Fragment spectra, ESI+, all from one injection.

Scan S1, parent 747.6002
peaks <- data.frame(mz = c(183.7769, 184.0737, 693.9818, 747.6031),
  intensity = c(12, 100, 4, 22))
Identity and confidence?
Likely formula C41H83N2O7P ([M+H]+, ion C41H84N2O7P+).
Peak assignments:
  184.0737 C5H15NO4P+
  747.6031 C41H84N2O7P+ precursor

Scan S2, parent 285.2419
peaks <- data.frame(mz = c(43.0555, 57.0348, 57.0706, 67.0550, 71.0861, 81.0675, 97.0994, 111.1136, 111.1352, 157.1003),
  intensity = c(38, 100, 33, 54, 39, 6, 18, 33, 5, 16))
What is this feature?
Likely formula C17H32O3 ([M+H]+, ion C17H33O3+).

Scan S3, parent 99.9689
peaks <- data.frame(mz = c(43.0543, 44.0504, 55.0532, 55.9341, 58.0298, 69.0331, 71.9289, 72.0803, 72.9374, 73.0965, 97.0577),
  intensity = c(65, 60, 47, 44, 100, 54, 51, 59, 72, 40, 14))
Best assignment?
Unassigned.

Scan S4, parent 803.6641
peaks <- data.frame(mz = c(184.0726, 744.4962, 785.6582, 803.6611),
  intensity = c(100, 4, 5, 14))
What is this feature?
Ion formula probably C45H92N2O7P+.
Peak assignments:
  184.0726 C5H15NO4P+
  803.6611 C45H92N2O7P+ precursor

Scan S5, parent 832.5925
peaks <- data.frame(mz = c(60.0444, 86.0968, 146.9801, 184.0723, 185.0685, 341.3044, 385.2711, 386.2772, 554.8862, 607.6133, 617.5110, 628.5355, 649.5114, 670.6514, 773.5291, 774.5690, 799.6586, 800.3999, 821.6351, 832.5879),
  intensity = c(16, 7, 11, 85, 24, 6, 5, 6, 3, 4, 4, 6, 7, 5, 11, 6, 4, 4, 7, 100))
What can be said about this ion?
Fragments with one fitting formula: 86.0968 C5H12N+, 60.0444 C2H6NO+.

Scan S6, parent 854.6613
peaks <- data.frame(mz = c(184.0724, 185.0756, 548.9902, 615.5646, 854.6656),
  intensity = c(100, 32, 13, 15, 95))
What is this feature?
Ion formula probably C49H93NO8P+. Likely class: Glycerophospholipids.
Peak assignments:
  184.0724 C5H15NO4P+
  854.6656 C49H93NO8P+ precursor

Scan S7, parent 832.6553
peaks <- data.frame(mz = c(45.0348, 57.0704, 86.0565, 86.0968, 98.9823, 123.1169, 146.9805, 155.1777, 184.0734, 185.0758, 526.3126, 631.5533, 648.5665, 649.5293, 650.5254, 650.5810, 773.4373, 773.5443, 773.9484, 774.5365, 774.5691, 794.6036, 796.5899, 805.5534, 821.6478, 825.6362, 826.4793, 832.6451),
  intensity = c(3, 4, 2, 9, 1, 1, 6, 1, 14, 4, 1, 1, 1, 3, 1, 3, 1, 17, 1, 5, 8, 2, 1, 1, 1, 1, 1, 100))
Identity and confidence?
Ion formula probably C50H91NO6P+.

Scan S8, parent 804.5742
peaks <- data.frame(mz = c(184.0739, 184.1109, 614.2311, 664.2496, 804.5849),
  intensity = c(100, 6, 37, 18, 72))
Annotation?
Likely the lipid PS 37:1 (C43H82NO10P, [M+H]+).
Peak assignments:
  184.0739 C5H15NO4P+
  184.1109 C13H14N+

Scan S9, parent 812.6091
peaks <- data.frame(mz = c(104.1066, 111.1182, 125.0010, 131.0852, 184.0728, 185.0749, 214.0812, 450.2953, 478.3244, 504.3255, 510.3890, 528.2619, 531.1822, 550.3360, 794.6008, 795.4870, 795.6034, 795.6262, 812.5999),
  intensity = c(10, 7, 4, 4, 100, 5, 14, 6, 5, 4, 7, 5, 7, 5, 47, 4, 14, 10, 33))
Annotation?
Precursor loses H2O to 794.6008. Fragments with one fitting formula: 104.1066 C5H14NO+. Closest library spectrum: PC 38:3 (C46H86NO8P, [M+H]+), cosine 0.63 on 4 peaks; too weak to name it.

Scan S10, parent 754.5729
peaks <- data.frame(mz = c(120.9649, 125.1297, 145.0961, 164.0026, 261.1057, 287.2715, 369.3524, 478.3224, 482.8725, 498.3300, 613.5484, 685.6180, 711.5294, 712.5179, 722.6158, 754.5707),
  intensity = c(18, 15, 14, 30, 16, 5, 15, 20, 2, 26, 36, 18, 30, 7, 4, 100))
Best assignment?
Ion formula probably C43H81NO7P+.
Peak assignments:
  287.2715 C21H35+
  369.3524 C27H45+
  478.3224 C28H47O4P+•
  711.5294 C41H76O7P+
  754.5707 C43H81NO7P+ precursor

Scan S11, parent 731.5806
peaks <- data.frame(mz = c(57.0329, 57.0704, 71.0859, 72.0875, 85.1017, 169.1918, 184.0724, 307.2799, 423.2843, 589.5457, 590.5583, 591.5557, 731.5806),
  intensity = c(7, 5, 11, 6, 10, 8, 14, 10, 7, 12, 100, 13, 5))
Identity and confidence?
Fragments with one fitting formula: 85.1017 C6H13+, 71.0859 C5H11+, 57.0704 C4H9+, 57.0329 C3H5O+.

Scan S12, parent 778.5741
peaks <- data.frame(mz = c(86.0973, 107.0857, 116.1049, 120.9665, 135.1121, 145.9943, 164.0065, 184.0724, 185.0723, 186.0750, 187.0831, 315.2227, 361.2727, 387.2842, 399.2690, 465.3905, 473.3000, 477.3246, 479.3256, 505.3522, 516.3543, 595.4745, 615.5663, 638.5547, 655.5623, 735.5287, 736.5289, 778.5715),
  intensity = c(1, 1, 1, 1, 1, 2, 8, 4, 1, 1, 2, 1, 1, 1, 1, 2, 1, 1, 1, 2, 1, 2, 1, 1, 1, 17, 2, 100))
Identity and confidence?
Precursor loses C3H6 to 736.5289. Fragments with one fitting formula: 135.1121 C5H15N2O2+, 107.0857 C8H11+.

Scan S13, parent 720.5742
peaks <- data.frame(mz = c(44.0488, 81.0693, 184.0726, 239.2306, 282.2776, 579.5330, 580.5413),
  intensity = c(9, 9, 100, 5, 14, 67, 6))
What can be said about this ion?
Fragments with one fitting formula: 81.0693 C6H9+, 44.0488 C2H6N+.

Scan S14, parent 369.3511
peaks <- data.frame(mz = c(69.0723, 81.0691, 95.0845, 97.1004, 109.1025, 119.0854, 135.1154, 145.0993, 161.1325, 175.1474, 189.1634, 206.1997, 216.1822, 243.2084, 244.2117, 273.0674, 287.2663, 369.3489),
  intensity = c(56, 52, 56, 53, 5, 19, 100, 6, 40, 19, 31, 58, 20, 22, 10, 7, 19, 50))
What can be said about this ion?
Ion formula probably C27H45+.

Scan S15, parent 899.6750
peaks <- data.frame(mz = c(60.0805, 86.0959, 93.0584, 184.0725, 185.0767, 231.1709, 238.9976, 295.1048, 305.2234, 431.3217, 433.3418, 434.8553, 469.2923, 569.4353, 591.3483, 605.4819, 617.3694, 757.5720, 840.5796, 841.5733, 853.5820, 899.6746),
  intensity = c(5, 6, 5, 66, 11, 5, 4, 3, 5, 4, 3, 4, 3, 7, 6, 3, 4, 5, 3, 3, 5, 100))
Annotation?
Fragments with one fitting formula: 86.0959 C5H12N+, 60.0805 C3H10N+.

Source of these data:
Species: Homo sapiens
Mass spectrometer: 6545 Q-TOF LC/MS
Study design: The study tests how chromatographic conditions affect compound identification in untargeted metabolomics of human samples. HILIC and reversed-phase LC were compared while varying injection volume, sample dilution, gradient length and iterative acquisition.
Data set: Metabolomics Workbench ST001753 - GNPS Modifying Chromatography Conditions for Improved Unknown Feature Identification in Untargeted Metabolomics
